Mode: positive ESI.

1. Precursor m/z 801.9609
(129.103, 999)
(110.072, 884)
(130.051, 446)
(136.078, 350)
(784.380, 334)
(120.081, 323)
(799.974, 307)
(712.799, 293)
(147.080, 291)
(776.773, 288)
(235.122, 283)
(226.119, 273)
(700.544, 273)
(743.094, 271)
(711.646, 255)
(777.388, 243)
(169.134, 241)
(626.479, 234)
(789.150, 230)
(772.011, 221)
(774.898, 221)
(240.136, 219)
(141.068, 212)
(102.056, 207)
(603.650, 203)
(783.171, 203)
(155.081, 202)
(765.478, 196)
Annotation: Fragments with one fitting formula: 129.103 C6H13N2O+, 120.081 C8H10N+, 102.056 C4H8NO2+. The spectrum may be mixed. Elutes at 832 s. CE 15.

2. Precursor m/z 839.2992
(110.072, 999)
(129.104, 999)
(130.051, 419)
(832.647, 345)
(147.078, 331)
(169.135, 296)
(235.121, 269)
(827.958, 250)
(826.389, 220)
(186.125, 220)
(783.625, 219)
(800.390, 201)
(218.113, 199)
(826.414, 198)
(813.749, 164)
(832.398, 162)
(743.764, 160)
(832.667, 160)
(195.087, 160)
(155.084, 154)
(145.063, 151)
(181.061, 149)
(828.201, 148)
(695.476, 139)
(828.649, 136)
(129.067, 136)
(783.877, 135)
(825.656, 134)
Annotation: Fragments with one fitting formula: 169.135 C9H17N2O+, 130.051 C5H8NO3+, 129.067 C5H9N2O2+, 110.072 C5H8N3+. The spectrum may be mixed. Elutes at 834 s. CE 15.

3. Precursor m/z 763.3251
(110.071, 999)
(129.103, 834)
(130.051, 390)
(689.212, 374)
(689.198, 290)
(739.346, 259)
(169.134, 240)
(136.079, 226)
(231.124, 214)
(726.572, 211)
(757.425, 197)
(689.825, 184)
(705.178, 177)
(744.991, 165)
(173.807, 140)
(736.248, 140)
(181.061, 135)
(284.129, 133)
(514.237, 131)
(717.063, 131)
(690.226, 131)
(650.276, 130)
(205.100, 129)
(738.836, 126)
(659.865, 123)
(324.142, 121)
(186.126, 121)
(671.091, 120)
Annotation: Fragments with one fitting formula: 130.051 C5H8NO3+, 129.103 C6H13N2O+, 110.071 C5H8N3+. The spectrum may be mixed. Elutes at 844 s. CE 15.

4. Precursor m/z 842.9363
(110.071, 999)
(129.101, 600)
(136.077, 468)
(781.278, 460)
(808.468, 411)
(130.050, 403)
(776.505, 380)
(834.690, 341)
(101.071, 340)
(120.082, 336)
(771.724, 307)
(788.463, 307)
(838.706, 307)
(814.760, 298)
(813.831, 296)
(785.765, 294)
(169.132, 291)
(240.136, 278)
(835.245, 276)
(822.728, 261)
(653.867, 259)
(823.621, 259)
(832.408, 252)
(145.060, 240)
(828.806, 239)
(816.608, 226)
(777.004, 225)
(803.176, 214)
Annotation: Fragments with one fitting formula: 136.077 C8H10NO+, 130.050 C5H8NO3+, 120.082 C8H10N+, 110.071 C5H8N3+, 101.071 C4H9N2O+. The spectrum may be mixed. Elutes at 844 s. CE 15.

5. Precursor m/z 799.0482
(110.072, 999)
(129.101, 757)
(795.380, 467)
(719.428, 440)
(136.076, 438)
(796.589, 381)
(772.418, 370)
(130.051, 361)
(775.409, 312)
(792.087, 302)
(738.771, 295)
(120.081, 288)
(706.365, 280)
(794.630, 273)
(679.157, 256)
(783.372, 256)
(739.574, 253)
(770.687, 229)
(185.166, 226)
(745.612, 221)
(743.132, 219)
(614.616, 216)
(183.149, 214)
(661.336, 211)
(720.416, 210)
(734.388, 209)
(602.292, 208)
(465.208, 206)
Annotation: Fragments with one fitting formula: 136.076 C8H10NO+, 120.081 C8H10N+. The spectrum may be mixed. Elutes at 852 s. CE 15.

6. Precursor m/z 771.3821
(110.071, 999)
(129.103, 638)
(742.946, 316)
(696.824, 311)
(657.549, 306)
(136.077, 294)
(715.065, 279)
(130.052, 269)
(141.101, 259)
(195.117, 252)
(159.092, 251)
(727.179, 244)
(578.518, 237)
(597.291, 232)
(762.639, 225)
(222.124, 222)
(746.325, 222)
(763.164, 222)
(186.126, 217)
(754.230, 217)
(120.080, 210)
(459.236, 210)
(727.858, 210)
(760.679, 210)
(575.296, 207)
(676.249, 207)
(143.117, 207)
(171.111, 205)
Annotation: Fragments with one fitting formula: 129.103 C6H13N2O+, 110.071 C5H8N3+. The spectrum may be mixed. Elutes at 853 s. CE 15.

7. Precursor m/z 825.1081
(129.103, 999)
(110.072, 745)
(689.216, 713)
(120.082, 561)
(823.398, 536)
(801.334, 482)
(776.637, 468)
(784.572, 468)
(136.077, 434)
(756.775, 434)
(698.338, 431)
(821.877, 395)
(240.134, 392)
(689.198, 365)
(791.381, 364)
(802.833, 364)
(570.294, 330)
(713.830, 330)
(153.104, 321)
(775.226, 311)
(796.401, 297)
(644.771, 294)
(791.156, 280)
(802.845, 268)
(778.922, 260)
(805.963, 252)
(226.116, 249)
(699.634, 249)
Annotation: Fragments with one fitting formula: 136.077 C8H10NO+, 129.103 C6H13N2O+. The spectrum may be mixed. Elutes at 854 s. CE 15.

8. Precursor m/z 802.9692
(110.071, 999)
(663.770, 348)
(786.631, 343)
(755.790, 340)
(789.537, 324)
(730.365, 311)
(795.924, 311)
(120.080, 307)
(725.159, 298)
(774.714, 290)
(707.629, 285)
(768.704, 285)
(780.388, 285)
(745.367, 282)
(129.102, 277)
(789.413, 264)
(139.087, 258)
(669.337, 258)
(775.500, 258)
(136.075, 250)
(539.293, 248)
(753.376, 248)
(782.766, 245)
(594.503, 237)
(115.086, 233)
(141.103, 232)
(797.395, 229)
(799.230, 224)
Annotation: Fragments with one fitting formula: 141.103 C7H13N2O+, 110.071 C5H8N3+. The spectrum may be mixed. Elutes at 858 s. CE 15.

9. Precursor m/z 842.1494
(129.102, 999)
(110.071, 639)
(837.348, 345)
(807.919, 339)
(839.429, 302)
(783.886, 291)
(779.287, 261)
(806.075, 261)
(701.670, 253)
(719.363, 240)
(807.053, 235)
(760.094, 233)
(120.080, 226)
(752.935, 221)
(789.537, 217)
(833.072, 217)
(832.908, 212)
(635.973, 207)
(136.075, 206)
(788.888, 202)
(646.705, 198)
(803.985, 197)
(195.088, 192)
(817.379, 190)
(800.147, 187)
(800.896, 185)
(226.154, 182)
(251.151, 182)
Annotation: Fragments with one fitting formula: 129.102 C6H13N2O+, 110.071 C5H8N3+. The spectrum may be mixed. Elutes at 859 s. CE 15.

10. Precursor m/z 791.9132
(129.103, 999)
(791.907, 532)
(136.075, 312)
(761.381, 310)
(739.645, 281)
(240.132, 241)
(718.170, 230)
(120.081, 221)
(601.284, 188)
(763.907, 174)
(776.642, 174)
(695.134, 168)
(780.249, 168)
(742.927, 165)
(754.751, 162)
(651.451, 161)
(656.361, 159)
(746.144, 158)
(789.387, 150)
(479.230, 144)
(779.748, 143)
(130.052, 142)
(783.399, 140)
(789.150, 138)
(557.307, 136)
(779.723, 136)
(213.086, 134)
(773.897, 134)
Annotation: Fragments with one fitting formula: 129.103 C6H13N2O+, 120.081 C8H10N+. The spectrum may be mixed. Elutes at 866 s. CE 15.

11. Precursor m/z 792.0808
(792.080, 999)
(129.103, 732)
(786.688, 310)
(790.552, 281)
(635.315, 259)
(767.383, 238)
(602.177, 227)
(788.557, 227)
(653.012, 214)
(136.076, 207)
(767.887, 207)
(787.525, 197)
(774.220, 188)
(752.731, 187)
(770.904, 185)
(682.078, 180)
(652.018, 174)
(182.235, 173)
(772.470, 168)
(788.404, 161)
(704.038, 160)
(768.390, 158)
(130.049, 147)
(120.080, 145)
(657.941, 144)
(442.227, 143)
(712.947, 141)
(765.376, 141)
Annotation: Fragments with one fitting formula: 136.076 C8H10NO+, 129.103 C6H13N2O+. The spectrum may be mixed. Elutes at 873 s. CE 15.

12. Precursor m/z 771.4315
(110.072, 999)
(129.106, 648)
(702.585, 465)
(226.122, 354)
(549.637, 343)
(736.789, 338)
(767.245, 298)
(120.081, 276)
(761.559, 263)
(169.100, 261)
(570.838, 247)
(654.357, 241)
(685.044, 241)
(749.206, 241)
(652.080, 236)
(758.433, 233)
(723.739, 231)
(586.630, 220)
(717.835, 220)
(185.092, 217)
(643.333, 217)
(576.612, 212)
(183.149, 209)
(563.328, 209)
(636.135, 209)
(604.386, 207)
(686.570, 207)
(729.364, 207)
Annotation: Not annotated. The spectrum may be mixed. Elutes at 879 s. CE 15.

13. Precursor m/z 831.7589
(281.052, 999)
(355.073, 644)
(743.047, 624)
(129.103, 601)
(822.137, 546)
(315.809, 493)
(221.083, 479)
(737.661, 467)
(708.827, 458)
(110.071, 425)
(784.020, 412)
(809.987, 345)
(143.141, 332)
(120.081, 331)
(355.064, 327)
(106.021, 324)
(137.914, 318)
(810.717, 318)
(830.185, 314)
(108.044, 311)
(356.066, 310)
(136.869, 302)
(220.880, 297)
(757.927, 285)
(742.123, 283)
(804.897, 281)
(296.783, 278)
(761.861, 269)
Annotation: Fragments with one fitting formula: 129.103 C6H13N2O+, 120.081 C8H10N+, 110.071 C5H8N3+. The spectrum may be mixed. Elutes at 881 s. CE 15.

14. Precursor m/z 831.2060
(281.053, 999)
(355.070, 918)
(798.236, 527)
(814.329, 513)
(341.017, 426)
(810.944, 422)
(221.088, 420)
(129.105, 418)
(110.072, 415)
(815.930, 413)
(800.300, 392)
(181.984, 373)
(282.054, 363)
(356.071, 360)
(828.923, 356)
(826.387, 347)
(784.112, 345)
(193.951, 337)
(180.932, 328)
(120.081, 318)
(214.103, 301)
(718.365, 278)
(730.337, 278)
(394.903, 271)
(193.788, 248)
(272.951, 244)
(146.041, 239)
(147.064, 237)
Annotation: Fragments with one fitting formula: 120.081 C8H10N+, 110.072 C5H8N3+. The spectrum may be mixed. Elutes at 885 s. CE 15.

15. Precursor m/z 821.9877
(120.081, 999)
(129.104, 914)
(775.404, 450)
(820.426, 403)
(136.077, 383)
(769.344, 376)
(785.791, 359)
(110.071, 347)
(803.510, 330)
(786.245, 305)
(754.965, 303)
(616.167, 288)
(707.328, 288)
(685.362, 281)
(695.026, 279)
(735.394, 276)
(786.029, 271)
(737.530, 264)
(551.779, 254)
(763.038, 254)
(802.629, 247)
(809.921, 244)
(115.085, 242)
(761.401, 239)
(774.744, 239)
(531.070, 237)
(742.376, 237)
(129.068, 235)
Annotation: Fragments with one fitting formula: 120.081 C8H10N+, 110.071 C5H8N3+. The spectrum may be mixed. Elutes at 886 s. CE 15.

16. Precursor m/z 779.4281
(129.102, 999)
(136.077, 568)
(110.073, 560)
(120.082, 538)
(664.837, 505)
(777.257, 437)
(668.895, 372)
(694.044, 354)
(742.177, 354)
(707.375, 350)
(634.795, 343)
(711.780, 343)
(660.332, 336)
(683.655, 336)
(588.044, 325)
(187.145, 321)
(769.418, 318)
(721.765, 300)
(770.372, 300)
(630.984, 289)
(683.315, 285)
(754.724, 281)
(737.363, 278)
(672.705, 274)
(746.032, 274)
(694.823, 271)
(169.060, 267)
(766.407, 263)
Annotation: Fragments with one fitting formula: 120.082 C8H10N+. The spectrum may be mixed. Elutes at 888 s. CE 15.

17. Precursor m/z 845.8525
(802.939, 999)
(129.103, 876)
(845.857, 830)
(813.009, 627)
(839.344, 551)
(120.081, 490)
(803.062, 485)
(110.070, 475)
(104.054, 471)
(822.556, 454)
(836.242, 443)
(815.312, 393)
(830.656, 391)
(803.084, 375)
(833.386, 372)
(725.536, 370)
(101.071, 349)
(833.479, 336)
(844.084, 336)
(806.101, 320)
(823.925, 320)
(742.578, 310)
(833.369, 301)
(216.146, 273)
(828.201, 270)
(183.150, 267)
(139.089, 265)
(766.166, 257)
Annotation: Fragments with one fitting formula: 129.103 C6H13N2O+, 120.081 C8H10N+. The spectrum may be mixed. Elutes at 890 s. CE 15.

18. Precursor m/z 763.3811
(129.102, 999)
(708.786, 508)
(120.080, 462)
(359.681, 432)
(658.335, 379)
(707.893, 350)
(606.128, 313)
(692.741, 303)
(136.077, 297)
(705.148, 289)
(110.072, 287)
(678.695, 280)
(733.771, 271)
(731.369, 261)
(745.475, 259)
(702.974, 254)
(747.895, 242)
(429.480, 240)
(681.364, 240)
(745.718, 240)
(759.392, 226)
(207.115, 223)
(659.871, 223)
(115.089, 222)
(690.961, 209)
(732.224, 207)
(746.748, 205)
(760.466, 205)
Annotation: Fragments with one fitting formula: 136.077 C8H10NO+, 129.102 C6H13N2O+, 110.072 C5H8N3+. The spectrum may be mixed. Elutes at 892 s. CE 15.

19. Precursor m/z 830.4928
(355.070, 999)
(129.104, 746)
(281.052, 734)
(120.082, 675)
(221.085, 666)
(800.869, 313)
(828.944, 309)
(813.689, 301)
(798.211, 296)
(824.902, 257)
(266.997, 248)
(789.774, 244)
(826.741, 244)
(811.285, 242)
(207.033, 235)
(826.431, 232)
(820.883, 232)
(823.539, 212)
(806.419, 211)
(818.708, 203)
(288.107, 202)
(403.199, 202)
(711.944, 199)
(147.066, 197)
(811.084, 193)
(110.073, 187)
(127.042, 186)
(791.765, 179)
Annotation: Fragments with one fitting formula: 147.066 C6H11O4+, 120.082 C8H10N+. The spectrum may be mixed. Elutes at 894 s. CE 15.

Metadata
Instrument: Waters SYNAPT G2-S
